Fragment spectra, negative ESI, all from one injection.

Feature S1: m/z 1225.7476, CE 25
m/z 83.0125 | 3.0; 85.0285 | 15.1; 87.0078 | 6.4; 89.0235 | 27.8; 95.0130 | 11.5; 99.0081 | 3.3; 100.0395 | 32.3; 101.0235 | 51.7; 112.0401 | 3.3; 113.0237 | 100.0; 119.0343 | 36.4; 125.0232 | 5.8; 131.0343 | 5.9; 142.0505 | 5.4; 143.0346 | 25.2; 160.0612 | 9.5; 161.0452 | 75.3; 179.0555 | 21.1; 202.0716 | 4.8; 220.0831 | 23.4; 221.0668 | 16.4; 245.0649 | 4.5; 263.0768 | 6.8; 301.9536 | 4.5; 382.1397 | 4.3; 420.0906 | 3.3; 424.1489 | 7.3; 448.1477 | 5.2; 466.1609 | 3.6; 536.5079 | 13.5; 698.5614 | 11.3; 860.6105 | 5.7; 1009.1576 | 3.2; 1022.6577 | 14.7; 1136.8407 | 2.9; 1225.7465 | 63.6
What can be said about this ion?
Composition C60H109N2O23-; not identified further. It comes off at 8.6 min.

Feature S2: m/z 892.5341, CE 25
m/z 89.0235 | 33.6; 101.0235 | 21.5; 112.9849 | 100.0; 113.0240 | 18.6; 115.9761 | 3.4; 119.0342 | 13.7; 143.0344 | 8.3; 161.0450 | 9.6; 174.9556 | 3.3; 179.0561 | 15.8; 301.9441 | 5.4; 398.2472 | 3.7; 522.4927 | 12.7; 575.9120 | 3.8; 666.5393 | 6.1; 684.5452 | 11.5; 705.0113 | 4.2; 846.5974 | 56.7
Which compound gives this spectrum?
Composition C46H80NNaO12P-; not identified further. Another ion of the same compound would help confirm this. The spectrum may be mixed. It comes off at 8.6 min.

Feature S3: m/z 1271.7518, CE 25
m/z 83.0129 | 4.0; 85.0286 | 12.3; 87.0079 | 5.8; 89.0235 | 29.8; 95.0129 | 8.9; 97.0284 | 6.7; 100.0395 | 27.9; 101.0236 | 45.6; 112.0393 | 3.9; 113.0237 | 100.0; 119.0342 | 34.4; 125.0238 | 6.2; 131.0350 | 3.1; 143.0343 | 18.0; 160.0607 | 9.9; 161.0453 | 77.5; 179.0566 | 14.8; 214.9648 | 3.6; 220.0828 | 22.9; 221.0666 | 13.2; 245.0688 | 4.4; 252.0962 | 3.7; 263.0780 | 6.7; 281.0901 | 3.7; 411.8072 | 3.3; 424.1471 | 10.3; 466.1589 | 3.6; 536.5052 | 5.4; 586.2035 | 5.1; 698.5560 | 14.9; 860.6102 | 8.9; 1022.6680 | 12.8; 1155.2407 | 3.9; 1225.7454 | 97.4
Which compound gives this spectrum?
Composition C61H111N2O25-; not identified further. It comes off at 8.6 min.

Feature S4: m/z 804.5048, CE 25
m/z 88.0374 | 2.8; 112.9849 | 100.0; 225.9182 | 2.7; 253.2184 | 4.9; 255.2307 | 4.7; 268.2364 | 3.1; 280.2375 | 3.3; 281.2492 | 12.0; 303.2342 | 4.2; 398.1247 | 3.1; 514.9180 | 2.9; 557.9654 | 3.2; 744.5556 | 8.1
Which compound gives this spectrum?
Best ion formula, uncertain: C41H75NO12P-. Another ion of the same compound would help confirm this. Much of the strong signal is not assigned to this ion. It comes off at 8.6 min.

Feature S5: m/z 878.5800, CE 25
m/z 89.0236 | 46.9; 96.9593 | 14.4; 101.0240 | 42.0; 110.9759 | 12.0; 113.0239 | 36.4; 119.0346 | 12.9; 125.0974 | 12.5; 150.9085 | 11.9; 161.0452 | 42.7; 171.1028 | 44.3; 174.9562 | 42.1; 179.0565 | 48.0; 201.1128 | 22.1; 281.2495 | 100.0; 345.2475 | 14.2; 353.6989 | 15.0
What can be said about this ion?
Formula: undetermined. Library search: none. It comes off at 8.6 min.

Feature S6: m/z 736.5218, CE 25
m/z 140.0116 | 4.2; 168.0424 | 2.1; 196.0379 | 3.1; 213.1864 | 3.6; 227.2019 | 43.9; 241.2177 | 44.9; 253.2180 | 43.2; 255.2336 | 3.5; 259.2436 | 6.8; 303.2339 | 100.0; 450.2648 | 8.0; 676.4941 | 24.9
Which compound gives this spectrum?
Ranked ion formulas (unconfirmed): C42H74NO7S- (84% of fragment height). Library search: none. The spectrum may be mixed. It comes off at 8.7 min.

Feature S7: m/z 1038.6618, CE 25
m/z 85.0285 | 4.2; 89.0236 | 47.9; 97.0288 | 6.5 "C5H5O2-"; 101.0236 | 58.4; 113.0237 | 23.0; 119.0344 | 24.1 "C4H7O4-"; 131.0341 | 8.0; 143.0344 | 29.3 "C6H7O4-"; 161.0451 | 100.0 "C6H9O5-"; 179.0557 | 53.6 "C6H11O6-"; 188.9551 | 4.4; 200.8145 | 3.4; 221.0668 | 50.1 "C8H13O7-"; 263.0782 | 13.5 "C10H15O8-"; 264.1111 | 3.6; 271.2282 | 10.8 "C16H31O3-"; 301.9045 | 6.5; 341.1096 | 3.9; 383.1204 | 4.5 "C14H23O12-"; 534.4905 | 26.8; 552.5011 | 10.9; 696.5446 | 9.7 "C40H74NO8-"; 701.0165 | 3.7; 714.5562 | 43.5 "C40H76NO9-"; 876.6007 | 5.5; 1038.6648 | 80.9 "C52H96NO19- precursor"
Which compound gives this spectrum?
Tentatively Gb3Cer t18:0/16:1, CCCCCCCCCC=CCCCCC(=O)NC(COC1OC(CO)C(OC2OC(CO)C(OC3OC(CO)C(O)C(O)C3O)C(O)C2O)C(O)C1O)C(O)C(O)CCCCCCCCCCCCCC or a related isomer (C52H97NO19, [M-H]-). It comes off at 8.7 min.
Structure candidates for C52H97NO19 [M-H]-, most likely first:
Gb3Cer t18:0/16:1, CCCCCCCCCC=CCCCCC(=O)NC(COC1OC(CO)C(OC2OC(CO)C(OC3OC(CO)C(O)C(O)C3O)C(O)C2O)C(O)C1O)C(O)C(O)CCCCCCCCCCCCCC 6%
iGb3Cer t18:0/16:1, CCCCCCCCCC=CCCCCC(=O)NC(COC1OC(CO)C(OC2OC(CO)C(O)C(OC3OC(CO)C(O)C(O)C3O)C2O)C(O)C1O)C(O)C(O)CCCCCCCCCCCCCC 3%
CCCCCCCCCCCCCC=CC(O)C(COC1OC(CO)C(OC2OC(CO)C(OC3OC(CO)C(O)C(O)C3O)C(O)C2O)C(O)C1O)NC(=O)C(O)CCCCCCCCCCCCCC (in silico) 3%
other 88%

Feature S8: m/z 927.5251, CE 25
m/z 75.9234 | 2.5; 78.9582 | 4.1; 90.0096 | 2.1; 152.9950 | 7.5; 223.0017 | 3.6; 241.0120 | 23.3; 255.2341 | 11.1 "C16H31O2-"; 279.2342 | 14.3 "C18H31O2-"; 281.2500 | 13.0 "C18H33O2-"; 297.0387 | 4.5; 305.2498 | 12.0 "C20H33O2-"; 391.2263 | 5.3; 417.2439 | 5.3 "C28H33O3-"; 553.2802 | 4.9 "C25H46O11P-"; 579.3006 | 4.7; 859.5360 | 100.0
Which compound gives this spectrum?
Probably PI 36:3, C45H81O13P, as [M-H+HCOONa]-. Another ion of the same compound would help confirm this. It comes off at 8.7 min.

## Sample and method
Species: Homo sapiens
Acquired on: ABI Sciex 6600 TripleTOF
Study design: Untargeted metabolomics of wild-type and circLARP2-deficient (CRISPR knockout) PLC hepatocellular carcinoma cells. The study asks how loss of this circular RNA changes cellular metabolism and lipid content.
Material: Cultured cells
Genotype: wild type
Strain: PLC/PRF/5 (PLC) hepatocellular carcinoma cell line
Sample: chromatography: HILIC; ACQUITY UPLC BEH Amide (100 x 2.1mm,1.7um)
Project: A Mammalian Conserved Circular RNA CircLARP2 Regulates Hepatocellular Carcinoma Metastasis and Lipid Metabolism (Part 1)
